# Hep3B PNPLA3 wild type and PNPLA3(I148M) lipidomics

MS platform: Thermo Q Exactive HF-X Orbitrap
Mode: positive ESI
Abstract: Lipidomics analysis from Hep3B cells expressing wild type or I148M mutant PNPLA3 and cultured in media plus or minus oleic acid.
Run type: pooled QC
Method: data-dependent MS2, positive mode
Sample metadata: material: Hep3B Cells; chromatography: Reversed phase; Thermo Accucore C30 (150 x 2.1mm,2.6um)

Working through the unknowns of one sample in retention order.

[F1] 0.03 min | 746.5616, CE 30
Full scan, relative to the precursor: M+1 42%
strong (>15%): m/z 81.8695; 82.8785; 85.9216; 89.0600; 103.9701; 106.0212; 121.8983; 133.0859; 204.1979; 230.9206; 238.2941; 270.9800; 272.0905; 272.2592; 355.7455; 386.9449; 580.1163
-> Unassigned.

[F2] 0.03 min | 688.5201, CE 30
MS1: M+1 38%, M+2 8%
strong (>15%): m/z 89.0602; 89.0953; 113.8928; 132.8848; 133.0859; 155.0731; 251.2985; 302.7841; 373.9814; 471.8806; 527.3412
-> Ion formula probably C34H74NO12+. Confidence 0.52.
Possible structures for C34H70O12 [M+NH4]+ (probability): 0.16 CCCCCCCCCCCCOCCOCCOCCOCCOCCOCCOCCOCCOCCOCCOCCO; 0.84 something else
Assigned peaks: 155.0731: C11H9N+•; 133.0859: C6H13O3+; 89.0953: C5H13O+; 89.0602: C4H9O2+

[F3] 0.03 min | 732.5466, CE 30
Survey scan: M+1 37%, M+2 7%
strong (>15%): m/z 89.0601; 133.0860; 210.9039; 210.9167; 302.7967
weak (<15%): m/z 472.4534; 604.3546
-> No confident match or formula.

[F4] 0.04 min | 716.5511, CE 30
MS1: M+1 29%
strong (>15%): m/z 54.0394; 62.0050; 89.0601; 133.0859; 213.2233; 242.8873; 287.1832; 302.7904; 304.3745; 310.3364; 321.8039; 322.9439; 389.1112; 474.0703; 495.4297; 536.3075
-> No annotation.

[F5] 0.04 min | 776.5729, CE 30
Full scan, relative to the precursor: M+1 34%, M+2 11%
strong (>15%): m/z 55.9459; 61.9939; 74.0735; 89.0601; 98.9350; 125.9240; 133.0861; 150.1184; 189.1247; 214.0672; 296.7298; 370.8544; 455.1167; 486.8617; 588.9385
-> No confident match or formula.

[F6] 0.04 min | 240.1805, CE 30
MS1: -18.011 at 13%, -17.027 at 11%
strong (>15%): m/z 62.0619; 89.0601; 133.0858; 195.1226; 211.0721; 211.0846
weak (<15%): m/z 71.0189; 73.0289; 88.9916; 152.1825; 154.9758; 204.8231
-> Ion formula probably C10H26NO5+. The call may need more than this one scan. Some main peaks are unassigned, so the spectrum may be mixed.

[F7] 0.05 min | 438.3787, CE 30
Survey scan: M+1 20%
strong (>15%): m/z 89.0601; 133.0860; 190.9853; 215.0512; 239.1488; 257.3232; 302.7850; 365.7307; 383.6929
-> Ion formula probably C23H52NO6+. The call may need more than this one scan.

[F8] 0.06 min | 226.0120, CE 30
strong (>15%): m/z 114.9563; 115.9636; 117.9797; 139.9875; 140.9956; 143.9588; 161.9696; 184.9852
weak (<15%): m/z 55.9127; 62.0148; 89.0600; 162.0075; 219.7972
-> Reads as inorganic or metal-containing ion. Confidence 0.80. The spectrum may be mixed.

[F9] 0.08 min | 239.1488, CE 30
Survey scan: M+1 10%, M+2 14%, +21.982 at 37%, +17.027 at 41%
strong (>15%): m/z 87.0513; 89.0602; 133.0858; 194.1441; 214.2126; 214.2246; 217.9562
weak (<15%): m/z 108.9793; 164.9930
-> The ion is C10H23O6+. This scan alone may not settle the call. Some main peaks are unassigned, so the spectrum may be mixed.

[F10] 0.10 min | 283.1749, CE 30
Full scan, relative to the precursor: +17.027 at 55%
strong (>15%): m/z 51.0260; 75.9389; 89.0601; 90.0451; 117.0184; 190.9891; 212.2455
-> No annotation.

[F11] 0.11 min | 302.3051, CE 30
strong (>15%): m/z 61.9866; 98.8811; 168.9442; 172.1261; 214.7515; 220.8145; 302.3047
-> Ion formula probably C18H40NO2+. The spectrum may be mixed.

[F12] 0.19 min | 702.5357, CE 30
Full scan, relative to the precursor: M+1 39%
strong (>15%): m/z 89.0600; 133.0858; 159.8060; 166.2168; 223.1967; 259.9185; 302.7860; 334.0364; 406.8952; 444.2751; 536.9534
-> Unassigned.

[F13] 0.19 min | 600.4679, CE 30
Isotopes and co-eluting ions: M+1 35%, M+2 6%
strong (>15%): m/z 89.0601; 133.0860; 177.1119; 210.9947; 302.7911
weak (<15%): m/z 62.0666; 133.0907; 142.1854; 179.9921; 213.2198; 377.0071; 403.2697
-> The ion is C30H66NO10+.

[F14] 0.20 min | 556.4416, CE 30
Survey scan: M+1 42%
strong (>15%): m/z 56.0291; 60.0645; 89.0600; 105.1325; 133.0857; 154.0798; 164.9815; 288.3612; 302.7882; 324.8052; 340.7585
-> Ion formula probably C28H62NO9+. Some main peaks are unassigned, so the spectrum may be mixed.

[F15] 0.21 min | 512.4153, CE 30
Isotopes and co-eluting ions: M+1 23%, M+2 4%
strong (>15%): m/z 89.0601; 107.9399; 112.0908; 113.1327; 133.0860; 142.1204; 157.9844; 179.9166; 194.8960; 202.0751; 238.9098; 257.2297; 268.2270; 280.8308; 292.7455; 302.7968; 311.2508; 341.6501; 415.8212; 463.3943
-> Unassigned.

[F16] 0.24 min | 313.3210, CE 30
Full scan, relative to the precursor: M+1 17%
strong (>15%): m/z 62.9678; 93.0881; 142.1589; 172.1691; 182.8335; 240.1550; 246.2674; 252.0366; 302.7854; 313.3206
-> Ion formula probably C19H41N2O+.

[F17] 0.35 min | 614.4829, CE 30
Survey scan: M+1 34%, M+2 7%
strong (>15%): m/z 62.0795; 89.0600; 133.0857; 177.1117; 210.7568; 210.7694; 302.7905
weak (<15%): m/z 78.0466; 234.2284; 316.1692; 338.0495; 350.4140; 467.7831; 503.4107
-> C31H68NO10+; most likely C31H64O10 as [M+NH4]+. No structure assigned.

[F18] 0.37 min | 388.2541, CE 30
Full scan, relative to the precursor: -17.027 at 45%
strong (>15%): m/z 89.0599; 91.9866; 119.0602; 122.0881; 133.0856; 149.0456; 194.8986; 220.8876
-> [M+NH4]+ of C16H34O9, probably Octaethylene glycol, OCCOCCOCCOCCOCCOCCOCCOCCO. Some main peaks are unassigned, so the spectrum may be mixed.

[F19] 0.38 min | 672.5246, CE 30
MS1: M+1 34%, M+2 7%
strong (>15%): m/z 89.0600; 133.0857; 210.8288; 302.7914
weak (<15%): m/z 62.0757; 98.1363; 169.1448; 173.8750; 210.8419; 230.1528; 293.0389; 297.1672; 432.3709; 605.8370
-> Not annotated.

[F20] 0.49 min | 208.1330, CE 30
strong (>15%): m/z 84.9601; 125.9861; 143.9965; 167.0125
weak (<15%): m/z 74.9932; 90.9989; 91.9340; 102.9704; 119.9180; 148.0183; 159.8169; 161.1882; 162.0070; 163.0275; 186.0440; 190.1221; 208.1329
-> Ion formula probably C12H18NO2+. The call may need more than this one scan. Some main peaks are unassigned, so the spectrum may be mixed. The spectrum may be mixed.

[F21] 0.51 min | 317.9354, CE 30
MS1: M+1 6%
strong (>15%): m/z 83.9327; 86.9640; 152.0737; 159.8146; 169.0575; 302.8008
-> Reads as inorganic or metal-containing ion. Confidence 0.65.

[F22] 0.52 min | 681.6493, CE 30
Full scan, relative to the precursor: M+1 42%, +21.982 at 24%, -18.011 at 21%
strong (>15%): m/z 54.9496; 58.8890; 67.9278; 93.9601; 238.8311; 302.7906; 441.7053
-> Reads as inorganic or metal-containing ion. Confidence 0.65.
